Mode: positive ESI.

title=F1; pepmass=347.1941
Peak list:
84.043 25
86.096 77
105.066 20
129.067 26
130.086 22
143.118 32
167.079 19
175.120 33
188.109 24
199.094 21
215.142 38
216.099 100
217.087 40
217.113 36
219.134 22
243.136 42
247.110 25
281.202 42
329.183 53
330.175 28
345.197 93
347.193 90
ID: Ion formula probably C14H27N4O6+. A better scan would help confirm this. RT = 107 s.
Structure candidates, most likely first: Ser-Gln-Leu, CC(C)CC(NC(=O)C(CCC(N)=O)NC(=O)C(N)CO)C(=O)O as [M+H]+ 10%; Ser-Gln-Ile, CCC(C)C(NC(=O)C(CCC(N)=O)NC(=O)C(N)CO)C(=O)O as [M+H]+ 4%; COC(=O)C=CC(=O)NCC(NC(=O)C(N)CC(C)C)C(=O)O as [M+NH4]+ 3%; something else 83%
Peak formulas, by exact mass: 86.096: C5H12N+; 105.066: C3H9N2O2+; 129.067: C5H9N2O2+; 130.086: C6H12NO2+; 143.118: C7H15N2O+; 175.120: C6H15N4O2+; 199.094: C5H15N2O6+; 215.142: C13H17N3+•; 216.099: C8H14N3O4+; 219.134: C9H19N2O4+; 329.183: C14H25N4O5+ loss of H2O; 347.193: C14H27N4O6+ precursor

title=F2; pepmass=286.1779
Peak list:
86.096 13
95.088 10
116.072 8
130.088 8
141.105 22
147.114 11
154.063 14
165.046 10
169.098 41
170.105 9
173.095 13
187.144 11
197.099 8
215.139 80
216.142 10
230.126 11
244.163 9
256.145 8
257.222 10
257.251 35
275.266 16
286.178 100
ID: Likely formula C13H23N3O4 ([M+H]+, ion C13H24N3O4+). A better scan would help confirm this. RT = 104 s.
Structure candidates for C13H23N3O4 [M+H]+, most likely first: Ala-Pro-Val, CC(N)C(=O)N1CCCC1C(=O)NC(C(=O)O)C(C)C 47%; something else 53%
Peak formulas, by exact mass: 86.096: C5H12N+; 116.072: C5H10NO2+; 147.114: C6H15N2O2+; 169.098: C8H13N2O2+; 173.095: C10H11N3+•; 187.144: C9H19N2O2+ loss of C4H5NO2; 215.139: C10H19N2O3+ loss of C3H5NO; 286.178: C13H24N3O4+ precursor

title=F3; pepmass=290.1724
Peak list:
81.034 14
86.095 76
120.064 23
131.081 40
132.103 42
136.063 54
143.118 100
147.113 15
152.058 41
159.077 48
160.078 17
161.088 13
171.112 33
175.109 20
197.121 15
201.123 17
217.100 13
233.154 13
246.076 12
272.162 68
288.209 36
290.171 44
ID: Likely formula C12H23N3O5 ([M+H]+, ion C12H24N3O5+). A better scan would help confirm this. RT = 105 s.
Peak formulas, by exact mass: 81.034: C5H5O+; 131.081: C5H11N2O2+; 132.103: C6H14NO2+; 136.063: C7H8N2O+•; 143.118: C7H15N2O+; 147.113: C6H15N2O2+; 152.058: C7H8N2O2+•; 159.077: C6H11N2O3+; 171.112: C8H15N2O2+; 175.109: C7H15N2O3+; 201.123: C9H17N2O3+ loss of C3H7NO2; 272.162: C12H22N3O4+ loss of H2O; 290.171: C12H24N3O5+ precursor

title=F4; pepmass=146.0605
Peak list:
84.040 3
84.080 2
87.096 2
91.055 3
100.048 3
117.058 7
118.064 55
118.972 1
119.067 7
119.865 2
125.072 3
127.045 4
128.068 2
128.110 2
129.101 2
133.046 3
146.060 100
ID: The ion is C9H8NO+. A better scan would help confirm this. RT = 113 s

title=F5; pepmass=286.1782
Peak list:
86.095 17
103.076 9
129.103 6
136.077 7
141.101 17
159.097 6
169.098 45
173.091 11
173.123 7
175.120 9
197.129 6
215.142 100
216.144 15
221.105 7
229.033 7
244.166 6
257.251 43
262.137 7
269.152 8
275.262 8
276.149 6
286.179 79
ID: Tentatively Ala-Pro-Val, CC(N)C(=O)N1CCCC1C(=O)NC(C(=O)O)C(C)C or a related isomer (C13H23N3O4, [M+H]+). A better scan would help confirm this. RT = 103 s.
Structure candidates for C13H23N3O4 [M+H]+, most likely first: Ala-Pro-Val, CC(N)C(=O)N1CCCC1C(=O)NC(C(=O)O)C(C)C 55%; something else 45%
Peak formulas, by exact mass: 103.076: C5H11O2+; 129.103: C6H13N2O+; 136.077: C8H10NO+; 169.098: C8H13N2O2+; 197.129: C10H17N2O2+ loss of C3H7NO2; 215.142: C13H17N3+•; 244.166: C11H22N3O3+ loss of C2H2O; 269.152: C13H21N2O4+ loss of NH3; 286.179: C13H24N3O4+ precursor

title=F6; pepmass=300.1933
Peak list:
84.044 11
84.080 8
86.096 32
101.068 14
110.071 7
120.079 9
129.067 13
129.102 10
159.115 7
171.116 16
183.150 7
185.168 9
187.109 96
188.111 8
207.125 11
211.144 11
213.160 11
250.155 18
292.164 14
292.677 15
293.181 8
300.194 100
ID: Likely formula C14H25N3O4 ([M+H]+, ion C14H26N3O4+). RT = 114 s.
Structure candidates for C14H25N3O4 [M+H]+, most likely first: Ile-Pro-Ala, CCC(C)C(N)C(=O)N1CCCC1C(=O)NC(C)C(=O)O 14%; Leu-Pro-Ala, CC(C)CC(N)C(=O)N1CCCC1C(=O)NC(C)C(=O)O 10%; something else 76%
Peak formulas, by exact mass: 84.044: C4H6NO+; 84.080: C5H10N+; 86.096: C5H12N+; 110.071: C5H8N3+; 129.067: C5H9N2O2+; 129.102: C6H13N2O+; 171.116: C13H15+; 183.150: C10H19N2O+; 187.109: C8H15N2O3+; 207.125: C12H17NO2+•; 211.144: C11H19N2O2+ loss of C3H7NO2; 213.160: C11H21N2O2+ loss of C3H5NO2; 250.155: C13H20N3O2+ loss of CH6O2; 300.194: C14H26N3O4+ precursor

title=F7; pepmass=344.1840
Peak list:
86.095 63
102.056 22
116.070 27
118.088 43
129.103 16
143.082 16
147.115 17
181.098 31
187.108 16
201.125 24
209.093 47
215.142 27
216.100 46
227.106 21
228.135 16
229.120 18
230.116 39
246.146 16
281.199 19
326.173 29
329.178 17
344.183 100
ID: Likely formula C15H25N3O6 ([M+H]+, ion C15H26N3O6+). A better scan would help confirm this. RT = 106 s.
Structure candidates for C15H25N3O6 [M+H]+, most likely first: Glu-Val-Pro, CC(C)C(NC(=O)C(N)CCC(=O)O)C(=O)N1CCCC1C(=O)O 16%; something else 84%
Peak formulas, by exact mass: 86.095: C5H12N+; 102.056: C4H8NO2+; 116.070: C5H10NO2+; 129.103: C6H13N2O+; 143.082: C6H11N2O2+; 181.098: C9H13N2O2+; 187.108: C8H15N2O3+; 201.125: C12H15N3+•; 209.093: C10H13N2O3+; 215.142: C13H17N3+•; 227.106: C13H13N3O+•; 228.135: C10H18N3O3+; 229.120: C10H17N2O4+; 246.146: C10H20N3O4+ loss of C5H6O2; 326.173: C15H24N3O5+ loss of H2O; 344.183: C15H26N3O6+ precursor

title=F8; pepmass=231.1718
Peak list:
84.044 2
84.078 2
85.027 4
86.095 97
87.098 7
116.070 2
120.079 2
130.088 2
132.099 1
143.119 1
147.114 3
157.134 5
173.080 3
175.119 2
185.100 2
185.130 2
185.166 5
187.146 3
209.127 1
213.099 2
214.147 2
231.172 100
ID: Likely formula C11H22N2O3 ([M+H]+, ion C11H23N2O3+). RT = 108 s.
Structure candidates for C11H22N2O3 [M+H]+, most likely first: CCCCNCC(=O)NC(C(=O)O)C(C)C 6%; Leucylvaline, CC(C)CC(N)C(=O)NC(C(=O)O)C(C)C 4%; something else 90%
Peak formulas, by exact mass: 86.095: C5H12N+; 157.134: C8H17N2O+ loss of C3H6O2; 185.166: C10H21N2O+ loss of CH2O2; 231.172: C11H23N2O3+ precursor

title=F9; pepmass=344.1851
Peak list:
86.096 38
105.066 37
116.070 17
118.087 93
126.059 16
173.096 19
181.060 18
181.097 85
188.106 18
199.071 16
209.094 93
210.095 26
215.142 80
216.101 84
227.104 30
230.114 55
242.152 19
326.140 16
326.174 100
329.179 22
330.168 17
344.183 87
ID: Likely formula C15H25N3O6 ([M+H]+, ion C15H26N3O6+). A better scan would help confirm this. RT = 104 s.
Structure candidates for C15H25N3O6 [M+H]+, most likely first: Glu-Val-Pro, CC(C)C(NC(=O)C(N)CCC(=O)O)C(=O)N1CCCC1C(=O)O 14%; something else 86%
Peak formulas, by exact mass: 86.096: C5H12N+; 105.066: C3H9N2O2+; 116.070: C5H10NO2+; 118.087: C5H12NO2+; 173.096: C12H13O+; 181.060: C8H9N2O3+; 181.097: C9H13N2O2+; 199.071: C8H11N2O4+; 209.094: C10H13N2O3+; 215.142: C13H17N3+•; 227.104: C10H15N2O4+; 230.114: C9H16N3O4+; 326.174: C15H24N3O5+ loss of H2O; 330.168: C14H24N3O6+ loss of CH2; 344.183: C15H26N3O6+ precursor

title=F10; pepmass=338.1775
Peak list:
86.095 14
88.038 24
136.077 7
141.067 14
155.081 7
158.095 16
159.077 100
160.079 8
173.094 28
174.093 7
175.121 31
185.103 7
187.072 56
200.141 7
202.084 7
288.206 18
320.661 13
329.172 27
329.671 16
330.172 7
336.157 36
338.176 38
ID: Ion formula probably C21H24NO3+. A better scan would help confirm this. Much of the strong signal is not assigned to this ion. RT = 102 s

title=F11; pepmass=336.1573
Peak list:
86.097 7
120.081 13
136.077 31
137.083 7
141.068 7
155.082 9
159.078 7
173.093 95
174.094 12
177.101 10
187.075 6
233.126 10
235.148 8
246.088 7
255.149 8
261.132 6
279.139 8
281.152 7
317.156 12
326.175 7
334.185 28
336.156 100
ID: Likely formula C16H21N3O5 ([M+H]+, ion C16H22N3O5+). A better scan would help confirm this. RT = 108 s.
Structure candidates for C16H21N3O5 [M+H]+, most likely first: Tyr-Pro-Gly, NC(Cc1ccc(O)cc1)C(=O)N1CCCC1C(=O)NCC(=O)O 31%; something else 69%
Peak formulas, by exact mass: 86.097: C5H12N+; 120.081: C8H10N+; 136.077: C8H10NO+; 155.082: C7H11N2O2+; 159.078: C6H11N2O3+; 173.093: C7H13N2O3+; 187.075: C12H11O2+; 246.088: C12H12N3O3+ loss of C4H10O2; 281.152: C14H21N2O4+ loss of C2HNO; 336.156: C16H22N3O5+ precursor

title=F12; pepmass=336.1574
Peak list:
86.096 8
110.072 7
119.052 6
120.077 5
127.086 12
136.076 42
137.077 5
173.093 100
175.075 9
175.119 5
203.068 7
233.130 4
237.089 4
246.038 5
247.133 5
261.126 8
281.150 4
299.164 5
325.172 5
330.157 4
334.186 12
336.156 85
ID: Tentatively Tyr-Pro-Gly, NC(Cc1ccc(O)cc1)C(=O)N1CCCC1C(=O)NCC(=O)O or a related isomer (C16H21N3O5, [M+H]+). Class: Carboxylic acids and derivatives. RT = 106 s.
Structure candidates for C16H21N3O5 [M+H]+, most likely first: Tyr-Pro-Gly, NC(Cc1ccc(O)cc1)C(=O)N1CCCC1C(=O)NCC(=O)O 58%; something else 42%
Peak formulas, by exact mass: 86.096: C5H12N+; 110.072: C5H8N3+; 120.077: C3H10N3O2+; 127.086: C6H11N2O+; 136.076: C8H10NO+; 173.093: C7H13N2O3+; 175.075: C11H11O2+; 203.068: C7H11N2O5+; 233.130: C13H17N2O2+; 237.089: C11H13N2O4+ loss of C5H9NO; 247.133: C15H19O3+ loss of CH3N3O2; 281.150: C14H21N2O4+ loss of C2HNO; 336.156: C16H22N3O5+ precursor

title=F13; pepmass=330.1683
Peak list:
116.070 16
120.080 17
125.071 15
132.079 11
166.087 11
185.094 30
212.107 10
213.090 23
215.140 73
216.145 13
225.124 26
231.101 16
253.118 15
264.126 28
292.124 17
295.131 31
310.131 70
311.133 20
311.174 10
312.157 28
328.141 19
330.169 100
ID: Likely Asp-Pro-Val, CC(C)C(NC(=O)C1CCCN1C(=O)C(N)CC(=O)O)C(=O)O or a close isomer (C14H23N3O6, [M+H]+). A better scan would help confirm this. RT = 101 s.
Structure candidates for C14H23N3O6 [M+H]+, most likely first: Asp-Pro-Val, CC(C)C(NC(=O)C1CCCN1C(=O)C(N)CC(=O)O)C(=O)O 70%; something else 30%
Peak formulas, by exact mass: 116.070: C5H10NO2+; 120.080: C8H10N+; 125.071: C6H9N2O+; 166.087: C9H12NO2+; 185.094: C11H11N3+•; 213.090: C12H11N3O+•; 215.140: C10H19N2O3+; 225.124: C11H17N2O3+; 231.101: C12H13N3O2+•; 253.118: C12H17N2O4+ loss of C2H7NO2; 295.131: C14H19N2O5+ loss of H2O + NH3; 312.157: C14H22N3O5+ loss of H2O; 330.169: C14H24N3O6+ precursor

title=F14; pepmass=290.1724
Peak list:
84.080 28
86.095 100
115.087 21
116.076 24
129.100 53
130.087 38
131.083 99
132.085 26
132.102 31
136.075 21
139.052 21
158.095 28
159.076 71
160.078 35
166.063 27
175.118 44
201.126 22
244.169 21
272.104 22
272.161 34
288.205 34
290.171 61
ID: Ion formula probably C12H24N3O5+. RT = 108 s.
Structure candidates for C12H23N3O5 [M+H]+, most likely first: Gly-Thr-Ile, CCC(C)C(NC(=O)C(NC(=O)CN)C(C)O)C(=O)O 5%; Thr-Gly-Ile, CCC(C)C(NC(=O)CNC(=O)C(N)C(C)O)C(=O)O 4%; Ala-Ser-Ile, CCC(C)C(NC(=O)C(CO)NC(=O)C(C)N)C(=O)O 4%; Ser-Ala-Ile, CCC(C)C(NC(=O)C(C)NC(=O)C(N)CO)C(=O)O 4%; Leu-Ser-Ala, CC(C)CC(N)C(=O)NC(CO)C(=O)NC(C)C(=O)O 4%; something else 79%
Peak formulas, by exact mass: 86.095: C5H12N+; 115.087: C5H11N2O+; 130.087: C6H12NO2+; 131.083: C5H11N2O2+; 132.102: C6H14NO2+; 136.075: C8H10NO+; 159.076: C6H11N2O3+; 166.063: C9H10O3+•; 201.126: C12H15N3+•; 272.161: C12H22N3O4+ loss of H2O; 290.171: C12H24N3O5+ precursor

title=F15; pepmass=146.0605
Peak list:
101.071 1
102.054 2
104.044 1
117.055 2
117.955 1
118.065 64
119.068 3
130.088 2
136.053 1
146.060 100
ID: The ion is C9H8NO+. A better scan would help confirm this. RT = 112 s.
Peak formulas, by exact mass: 118.065: C8H8N+ loss of CO; 146.060: C9H8NO+ precursor

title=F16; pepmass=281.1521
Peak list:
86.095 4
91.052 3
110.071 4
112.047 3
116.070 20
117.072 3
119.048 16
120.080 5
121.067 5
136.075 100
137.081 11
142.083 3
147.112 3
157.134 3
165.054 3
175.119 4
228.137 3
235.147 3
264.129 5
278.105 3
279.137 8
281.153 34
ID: Tentatively Tyrosyl-Valine, CC(C)C(NC(=O)C(N)Cc1ccc(O)cc1)C(=O)O or a related isomer (C14H20N2O4, [M+H]+). A better scan would help confirm this. RT = 105 s.
Structure candidates for C14H20N2O4 [M+H]+, most likely first: Tyrosyl-Valine, CC(C)C(NC(=O)C(N)Cc1ccc(O)cc1)C(=O)O 35%; something else 65%
Peak formulas, by exact mass: 120.080: C8H10N+; 136.075: C8H10NO+; 281.153: C14H21N2O4+ precursor

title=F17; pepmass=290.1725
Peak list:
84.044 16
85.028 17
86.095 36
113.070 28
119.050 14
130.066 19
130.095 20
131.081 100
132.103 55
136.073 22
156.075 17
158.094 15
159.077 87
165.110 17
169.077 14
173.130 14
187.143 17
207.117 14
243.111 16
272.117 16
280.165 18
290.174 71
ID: Likely formula C12H23N3O5 ([M+H]+, ion C12H24N3O5+). A better scan would help confirm this. RT = 107 s.
Peak formulas, by exact mass: 84.044: C4H6NO+; 85.028: C4H5O2+; 119.050: C8H7O+; 130.066: C9H8N+; 131.081: C5H11N2O2+; 132.103: C6H14NO2+; 136.073: C3H10N3O3+; 158.094: C6H12N3O2+; 159.077: C6H11N2O3+; 187.143: C9H19N2O2+; 243.111: C11H17NO5+•; 290.174: C12H24N3O5+ precursor

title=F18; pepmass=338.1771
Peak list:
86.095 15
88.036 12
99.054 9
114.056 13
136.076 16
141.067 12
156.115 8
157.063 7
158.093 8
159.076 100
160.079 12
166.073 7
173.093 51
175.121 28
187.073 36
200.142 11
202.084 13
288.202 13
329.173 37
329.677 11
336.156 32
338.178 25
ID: Ion formula probably C21H24NO3+. A better scan would help confirm this. Much of the strong signal is not assigned to this ion. RT = 101 s

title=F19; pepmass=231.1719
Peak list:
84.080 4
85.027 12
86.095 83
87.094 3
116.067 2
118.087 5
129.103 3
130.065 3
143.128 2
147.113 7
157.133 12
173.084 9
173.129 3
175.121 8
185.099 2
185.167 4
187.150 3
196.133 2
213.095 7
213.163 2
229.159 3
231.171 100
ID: The ion is C11H23N2O3+. A better scan would help confirm this. RT = 106 s

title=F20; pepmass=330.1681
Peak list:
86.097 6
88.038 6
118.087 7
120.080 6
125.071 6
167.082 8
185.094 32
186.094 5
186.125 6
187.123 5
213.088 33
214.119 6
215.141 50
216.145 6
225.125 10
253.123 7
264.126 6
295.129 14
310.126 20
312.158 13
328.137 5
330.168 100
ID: Tentatively Asp-Pro-Val, CC(C)C(NC(=O)C1CCCN1C(=O)C(N)CC(=O)O)C(=O)O or a related isomer (C14H23N3O6, [M+H]+). RT = 103 s.
Structure candidates for C14H23N3O6 [M+H]+, most likely first: Asp-Pro-Val, CC(C)C(NC(=O)C1CCCN1C(=O)C(N)CC(=O)O)C(=O)O 70%; something else 30%
Peak formulas, by exact mass: 86.097: C5H12N+; 88.038: C3H6NO2+; 118.087: C5H12NO2+; 120.080: C8H10N+; 125.071: C6H9N2O+; 167.082: C8H11N2O2+; 185.094: C8H13N2O3+; 187.123: C12H15N2+; 213.088: C9H13N2O4+; 214.119: C9H16N3O3+; 215.141: C13H17N3+•; 225.125: C11H17N2O3+; 295.129: C14H19N2O5+ loss of H2O + NH3; 312.158: C14H22N3O5+ loss of H2O; 330.168: C14H24N3O6+ precursor

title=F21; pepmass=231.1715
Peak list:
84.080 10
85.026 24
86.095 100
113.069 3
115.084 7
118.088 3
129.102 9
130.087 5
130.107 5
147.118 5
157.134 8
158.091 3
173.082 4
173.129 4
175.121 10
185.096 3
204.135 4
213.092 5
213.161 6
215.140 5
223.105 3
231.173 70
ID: Likely formula C11H22N2O3 ([M+H]+, ion C11H23N2O3+). Class: Carboxylic acids and derivatives. RT = 105 s.
Peak formulas, by exact mass: 86.095: C5H12N+; 129.102: C6H13N2O+; 130.087: C6H12NO2+; 157.134: C8H17N2O+ loss of C3H6O2; 213.161: C11H21N2O2+ loss of H2O; 215.140: C10H19N2O3+ loss of CH4; 231.173: C11H23N2O3+ precursor

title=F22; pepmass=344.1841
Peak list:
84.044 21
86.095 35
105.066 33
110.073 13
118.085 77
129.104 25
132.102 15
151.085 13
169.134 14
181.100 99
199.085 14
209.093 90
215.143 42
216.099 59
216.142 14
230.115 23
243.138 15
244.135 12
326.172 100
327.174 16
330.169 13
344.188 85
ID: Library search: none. Formula candidates: C18H27NNaO4+ 0.12. Mass differences fit H2O to 326.172. By mass alone: 118.085 C5H12NO2+, 105.066 C3H9N2O2+, 84.044 C4H6NO+. Commonly read as 84.044 (glutamate or glutamine fragment), though other structures fit. RT = 104 s

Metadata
Organism or sample type: Mus musculus
Mass spectrometer: maXis
Preparation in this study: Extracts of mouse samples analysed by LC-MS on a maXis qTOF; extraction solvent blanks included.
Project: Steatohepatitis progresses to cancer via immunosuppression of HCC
